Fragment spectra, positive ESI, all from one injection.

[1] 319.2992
> 319.2992,418 precursor
> 147.0802,144
> 137.1327,144 C10H17+ (loss of C12H22O)
> 123.1166,304 C9H15+ (loss of C13H24O)
> 121.1011,158 C9H13+ (loss of C13H26O)
> 109.1014,549 C8H13+
> 95.0859,999 C7H11+
> 81.0703,959 C6H9+
> 69.0704,220 C5H9+
> 67.0548,612 C5H7+
C22H39O+; most likely C22H40O2 as [M+H-H2O]+. No structure assigned. Likely class: Fatty Acyls. Elutes at 373 s.

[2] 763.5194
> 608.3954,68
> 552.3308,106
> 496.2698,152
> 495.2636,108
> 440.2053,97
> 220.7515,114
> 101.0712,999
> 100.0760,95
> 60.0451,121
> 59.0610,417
Small ions: 101.0712 C4H9N2O+, 100.0760 C5H10NO+. Elutes at 365 s.

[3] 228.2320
> 228.2319,999 precursor
> 210.2214,65 C14H28N+ (loss of H2O)
> 97.1015,118 C7H13+ (loss of C7H17NO)
> 84.0812,308 C5H10N+ (loss of C9H20O)
> 83.0860,225 C6H11+ (loss of C8H19NO)
> 71.0861,72 C5H11+ (loss of C9H19NO)
> 70.0657,257 C4H8N+ (loss of C10H22O)
> 69.0704,304 C5H9+ (loss of C9H21NO)
> 57.0705,142 C4H9+ (loss of C10H21NO)
> 55.0549,218 C4H7+ (loss of C10H23NO)
C14H30NO+; most likely C14H29NO as [M+H]+. No structure assigned. Elutes at 358 s.

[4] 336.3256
> 319.2993,544 C22H39O+ (loss of NH3)
> 123.1168,350 C9H15+
> 109.1014,697 C8H13+
> 97.1015,618 C7H13+
> 95.0859,999 C7H11+
> 83.0860,879 C6H11+
> 81.0704,937 C6H9+
> 69.0704,911 C5H9+
> 67.0548,504 C5H7+
> 55.0549,384 C4H7+
Tentatively the lipid FA 22:2 amide (C22H41NO, [M+H]+). Elutes at 372 s.

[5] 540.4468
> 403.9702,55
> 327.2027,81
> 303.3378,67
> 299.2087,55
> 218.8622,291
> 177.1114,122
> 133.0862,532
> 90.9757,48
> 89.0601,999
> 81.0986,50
Tentatively CCCCCCCCCCCCCCOCCOCCOCCOCCOCCOCCOCCO or a related isomer (C28H58O8, [M+NH4]+). Likely class: Organooxygen compounds. Elutes at 356 s.
Chance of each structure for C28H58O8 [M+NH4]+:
  0.57 CCCCCCCCCCCCCCOCCOCCOCCOCCOCCOCCOCCO
  0.43 something else

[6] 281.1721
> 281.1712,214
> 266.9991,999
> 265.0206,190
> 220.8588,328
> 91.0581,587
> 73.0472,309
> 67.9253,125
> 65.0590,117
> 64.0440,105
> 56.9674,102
Likely siloxane background ion. Elutes at 337 s.

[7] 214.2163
> 214.2163,999 precursor
> 141.0004,82
> 97.1011,126 C7H13+ (loss of C6H15NO)
> 84.0813,311 C5H10N+ (loss of C8H18O)
> 83.0860,266 C6H11+ (loss of C7H17NO)
> 71.0861,66 C5H11+ (loss of C8H17NO)
> 70.0657,269 C4H8N+ (loss of C9H20O)
> 69.0704,373 C5H9+ (loss of C8H19NO)
> 57.0705,174 C4H9+ (loss of C9H19NO)
> 55.0549,322 C4H7+ (loss of C9H21NO)
C13H28NO+; most likely C13H27NO as [M+H]+. No structure assigned. Elutes at 351 s.

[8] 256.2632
> 256.2633,999 precursor
> 116.1072,30 C6H14NO+ (loss of C10H20)
> 102.0916,102 C5H12NO+ (loss of C11H22)
> 88.0761,173 C4H10NO+ (loss of C12H24)
> 85.1016,17 C6H13+ (loss of C10H21NO)
> 83.0861,18 C6H11+ (loss of C10H23NO)
> 74.0606,46 C3H8NO+ (loss of C13H26)
> 71.0861,54 C5H11+ (loss of C11H23NO)
> 69.0704,25 C5H9+ (loss of C11H25NO)
> 57.0705,105 C4H9+ (loss of C12H25NO)
Likely Palmitamide, CCCCCCCCCCCCCCCC(N)=O or a close isomer (C16H33NO, [M+H]+). Likely class: Fatty Acyls. Elutes at 354 s.
Chance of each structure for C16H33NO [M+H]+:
  0.88 Palmitamide, CCCCCCCCCCCCCCCC(N)=O
  0.12 something else

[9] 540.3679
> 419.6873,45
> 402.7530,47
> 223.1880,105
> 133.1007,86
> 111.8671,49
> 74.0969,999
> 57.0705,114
Candidate ion formulas, none certain: C33H50NO5+ 0.27. Small ions: 74.0969 C4H12N+. Elutes at 366 s.

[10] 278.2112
> 278.2115,810 precursor
> 219.7962,135
> 166.0862,999 C9H12NO2+ (loss of C8H16)
> 151.0624,361 C8H9NO2+•
> 76.0222,23
[M+H]+ of C17H27NO2; best candidate, uncertain: 2-Ethylhexyl 4-(dimethylamino)benzoate, CCCCC(CC)COC(=O)c1ccc(N(C)C)cc1. Likely class: Benzene and substituted derivatives. Elutes at 358 s.
Chance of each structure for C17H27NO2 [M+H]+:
  0.65 2-Ethylhexyl 4-(dimethylamino)benzoate, CCCCC(CC)COC(=O)c1ccc(N(C)C)cc1
  0.19 Terbucarb, CNC(=O)Oc1c(C(C)(C)C)cc(C)cc1C(C)(C)C
  0.04 octyl 4-(dimethylamino)benzoate, CCCCCCCCOC(=O)c1ccc(N(C)C)cc1
  0.12 something else

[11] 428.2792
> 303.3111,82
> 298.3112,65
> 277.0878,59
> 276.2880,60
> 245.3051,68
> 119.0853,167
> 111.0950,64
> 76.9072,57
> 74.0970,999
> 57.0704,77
Small ions: 119.0853 C9H11+, 57.0704 C4H9+. Elutes at 336 s.

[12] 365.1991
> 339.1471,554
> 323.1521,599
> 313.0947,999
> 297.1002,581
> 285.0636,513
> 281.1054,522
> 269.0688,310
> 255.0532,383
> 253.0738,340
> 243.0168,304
Probably not a sample metabolite as such: iron adduct ion, FeC16H37O5+. Elutes at 345 s.

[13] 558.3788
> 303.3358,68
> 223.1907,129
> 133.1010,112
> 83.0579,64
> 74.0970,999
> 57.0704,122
Small ions: 133.1010 C10H13+, 57.0704 C4H9+. Elutes at 342 s.

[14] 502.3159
> 189.1116,94 C9H17O4+
> 171.1016,151 C9H15O3+
> 153.0907,135 C9H13O2+
> 149.0961,314 C10H13O+
> 133.1012,999 C10H13+
> 111.0807,96 C7H11O+
> 91.0547,93 C7H7+ benzyl/tropylium
> 85.0652,134 C5H9O+
> 85.0287,67 C4H5O2+
> 57.0706,83 C4H9+
[M+NH4]+ of C29H40O6, probably CCCc1ccc(C2OC(C(O)CO)C3OC(c4ccc(CCC)cc4)OC(CCC)C3O2)cc1. Likely class: Benzene and substituted derivatives. Elutes at 351 s.
Chance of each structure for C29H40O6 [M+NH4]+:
  0.79 CCCc1ccc(C2OC(C(O)CO)C3OC(c4ccc(CCC)cc4)OC(CCC)C3O2)cc1
  0.21 something else

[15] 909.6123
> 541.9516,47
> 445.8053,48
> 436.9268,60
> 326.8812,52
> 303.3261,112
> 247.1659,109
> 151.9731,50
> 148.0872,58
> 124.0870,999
Small ions: 148.0872 C8H10N3+, 124.0870 C6H10N3+. Elutes at 372 s.

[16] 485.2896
> 147.0801,33
> 133.1012,999 C10H13+
> 105.0701,145 C8H9+
> 91.0547,179 C7H7+ benzyl/tropylium
[M+H]+ of C29H40O6, probably CCCc1ccc(C2OC(C(O)CO)C3OC(c4ccc(CCC)cc4)OC(CCC)C3O2)cc1. Likely class: Benzene and substituted derivatives. Elutes at 355 s.
Chance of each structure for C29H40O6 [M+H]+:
  0.87 CCCc1ccc(C2OC(C(O)CO)C3OC(c4ccc(CCC)cc4)OC(CCC)C3O2)cc1
  0.13 something else

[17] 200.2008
> 200.2010,999 precursor
> 97.1016,135 C7H13+ (loss of C5H13NO)
> 84.0812,272 C5H10N+ (loss of C7H16O)
> 83.0861,200 C6H11+ (loss of C6H15NO)
> 75.1003,112
> 74.0970,218 C4H12N+ (loss of C8H14O)
> 70.0657,214 C4H8N+ (loss of C8H18O)
> 69.0704,340 C5H9+ (loss of C7H17NO)
> 57.0705,121 C4H9+ (loss of C8H17NO)
> 55.0549,270 C4H7+ (loss of C8H19NO)
C12H26NO+; most likely C12H25NO as [M+H]+. No structure assigned. Elutes at 344 s.

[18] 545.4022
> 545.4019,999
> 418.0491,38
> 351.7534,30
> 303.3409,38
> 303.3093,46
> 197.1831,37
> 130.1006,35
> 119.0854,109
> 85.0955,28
The ion is C28H58NaO8+. Another ion of the same compound would help confirm this. Elutes at 356 s.

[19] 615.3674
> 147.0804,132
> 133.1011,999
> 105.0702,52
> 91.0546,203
Candidate ion formulas, none certain: C39H51O6+ 0.80. If right, neutral C39H50O6, [M+H]+. Assuming C39H51O6+: peaks explained: 147.0804 C10H11O+, 133.1011 C10H13+, 105.0702 C8H9+, 91.0546 C7H7+. Elutes at 350 s.

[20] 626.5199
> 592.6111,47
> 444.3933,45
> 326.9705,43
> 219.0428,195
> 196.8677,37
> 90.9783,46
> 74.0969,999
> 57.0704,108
Small ions: 74.0969 C4H12N+, 57.0704 C4H9+. Elutes at 348 s.

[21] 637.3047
> 637.3053,82 precursor
> 581.2420,999 C29H43O8P2+ (loss of C4H8)
> 525.1796,669 C25H35O8P2+ (loss of C8H16)
> 469.1171,209 C21H27O8P2+ (loss of C12H24)
> 393.0856,398 C15H23O8P2+
> 337.0232,911 C11H15O8P2+
> 239.0465,135 C11H12O4P+
> 147.1167,336 C11H15+
> 83.0496,350 C5H7O+
> 57.0705,473 C4H9+
Ion formula probably C33H51O8P2+. Elutes at 361 s.
Chance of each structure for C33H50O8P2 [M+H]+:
  0.49 CC(C)(C)c1ccc(OP2(=O)OCC3(CO2)COP(=O)(Oc2ccc(C(C)(C)C)cc2C(C)(C)C)OC3)c(C(C)(C)C)c1
  0.51 something else

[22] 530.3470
> 189.1114,108 C9H17O4+
> 171.1013,199 C9H15O3+
> 153.0909,105 C9H13O2+
> 149.0960,305 C10H13O+
> 133.1011,999 C10H13+
> 111.0805,102 C7H11O+
> 91.0545,98 C7H7+
> 85.0653,157 C5H9O+
> 74.0970,143
> 57.0705,106 C4H9+
C31H48NO6+; most likely C31H44O6 as [M+NH4]+. No structure assigned. Likely class: Benzene and substituted derivatives. Elutes at 349 s.

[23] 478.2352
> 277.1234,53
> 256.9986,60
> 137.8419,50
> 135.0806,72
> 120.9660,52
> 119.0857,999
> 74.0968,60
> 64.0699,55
Small ions: 135.0806 C9H11O+, 119.0857 C9H11+, 74.0968 C4H12N+. Elutes at 336 s.

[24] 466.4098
> 458.5551,57
> 303.3324,80
> 239.1484,308 C10H23O6+
> 177.1119,102
> 151.0961,53 C6H15O4+
> 148.0116,52
> 133.0861,572
> 102.9074,47
> 89.0601,999
> 77.9613,51
C25H56NO6+; most likely C25H52O6 as [M+NH4]+. No structure assigned. Elutes at 349 s.
Chance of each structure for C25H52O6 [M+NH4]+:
  0.29 CCCCCCCCCCCCCCCOCCOCCOCCOCCOCCO
  0.06 CCCCCCCCCCCCCC(C)OCCOCCOCCOCCOCCO (in silico)
  0.65 something else

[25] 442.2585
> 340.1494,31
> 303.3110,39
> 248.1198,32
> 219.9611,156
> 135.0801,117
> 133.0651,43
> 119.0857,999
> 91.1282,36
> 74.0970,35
Candidate ion formulas, none certain: C26H36NO5+ 0.85. Assuming C26H36NO5+: assigned ions: 135.0801 C9H11O+, 133.0651 C9H9O+, 119.0857 C9H11+. Elutes at 336 s.

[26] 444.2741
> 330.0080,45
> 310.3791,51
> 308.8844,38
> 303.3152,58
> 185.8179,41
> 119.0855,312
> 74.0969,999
Candidate ion formulas, none certain: C26H38NO5+ 0.67. Assuming C26H38NO5+: main product ions: 119.0855 C9H11+, 74.0969 C4H12N+. Elutes at 328 s.

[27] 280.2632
> 280.2635,456 precursor
> 263.2372,478 C18H31O+ (loss of NH3)
> 245.2270,451 C18H29+ (loss of H2O + NH3)
> 109.1015,729 C8H13+ (loss of C10H21NO)
> 97.1014,489 C7H13+ (loss of C11H21NO)
> 95.0859,999 C7H11+ (loss of C11H23NO)
> 83.0860,745 C6H11+ (loss of C12H23NO)
> 81.0704,857 C6H9+ (loss of C12H25NO)
> 69.0704,828 C5H9+
> 67.0548,490 C5H7+
Tentatively the lipid FA 18:2 amide (C18H33NO, [M+H]+). Elutes at 349 s.

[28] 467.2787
> 149.0961,383 C10H13O+
> 147.0804,182 C10H11O+
> 137.0962,47 C9H13O+
> 133.1012,999 C10H13+
> 131.0855,87 C10H11+
> 105.0701,130 C8H9+
> 91.0546,150 C7H7+
> 69.0704,66 C5H9+
> 69.0342,41 C4H5O+
> 57.0705,39
The ion is C29H39O5+. Elutes at 366 s.
Chance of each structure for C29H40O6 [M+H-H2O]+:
  0.30 CCCc1ccc(C2OC(C(O)CO)C3OC(c4ccc(CCC)cc4)OC(CCC)C3O2)cc1
  0.70 something else

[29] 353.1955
> 165.0912,66 C10H13O2+ (loss of C9H16O4)
> 147.0803,999 C10H11O+
> 111.0806,118 C7H11O+
> 93.0700,44 C7H9+
> 85.0655,74 C5H9O+
> 83.0857,48 C6H11+
> 81.0703,71 C6H9+
> 75.1002,54
> 74.0970,143
> 57.0706,71 C4H9+
C19H29O6+; most likely C19H28O6 as [M+H]+. No structure assigned. Elutes at 339 s.

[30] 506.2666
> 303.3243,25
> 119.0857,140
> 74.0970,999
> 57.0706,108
Candidate ion formulas, none certain: C27H41NO6P+ 0.46. Small ions: 119.0857 C9H11+, 74.0970 C4H12N+. Elutes at 336 s.

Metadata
Instrument: Q Exactive HF
Sample: run type: medium control
Dataset: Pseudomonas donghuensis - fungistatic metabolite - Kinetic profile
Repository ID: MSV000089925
